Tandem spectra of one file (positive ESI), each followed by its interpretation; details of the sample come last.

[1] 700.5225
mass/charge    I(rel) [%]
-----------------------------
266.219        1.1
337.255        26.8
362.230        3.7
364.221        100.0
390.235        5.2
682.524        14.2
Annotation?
Best ion formula, uncertain: C39H75NO7P+. This scan alone may not settle the call. RT = 2619 s.
Assigned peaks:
  m/z 390.235 C19H37NO5P+

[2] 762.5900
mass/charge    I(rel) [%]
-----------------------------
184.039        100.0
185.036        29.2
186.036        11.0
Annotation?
C42H85NO8P+; most likely C42H84NO8P as [M+H]+. No structure assigned. Class: Glycerophospholipids. This scan alone may not settle the call. RT = 2606 s.
Assigned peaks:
  m/z 184.039 C11H6NO2+

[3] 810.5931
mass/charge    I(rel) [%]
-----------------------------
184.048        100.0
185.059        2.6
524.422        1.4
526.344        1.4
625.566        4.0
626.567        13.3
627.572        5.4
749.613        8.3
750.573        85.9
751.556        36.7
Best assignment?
Probably PC 38:4, C46H84NO8P, as [M+H]+. RT = 2622 s.
Assigned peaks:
  m/z 750.573 C44H81NO6P+
  m/z 751.556 C44H80O7P+

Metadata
Species: Homo sapiens
Acquired on: LTQ Orbitrap Velos
Study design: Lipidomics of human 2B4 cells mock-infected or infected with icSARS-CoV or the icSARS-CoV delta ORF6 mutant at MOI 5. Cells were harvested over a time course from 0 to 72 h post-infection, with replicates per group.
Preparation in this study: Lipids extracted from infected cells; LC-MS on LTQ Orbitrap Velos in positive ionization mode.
Sample: time: 72 h post-infection; treatment: icSARS-CoV delta ORF6 mutant infection; dose: MOI 5; material: cells; method: lipidomics, positive ionization, LTQ Orbitrap Velos; strain: 2B4
Dataset: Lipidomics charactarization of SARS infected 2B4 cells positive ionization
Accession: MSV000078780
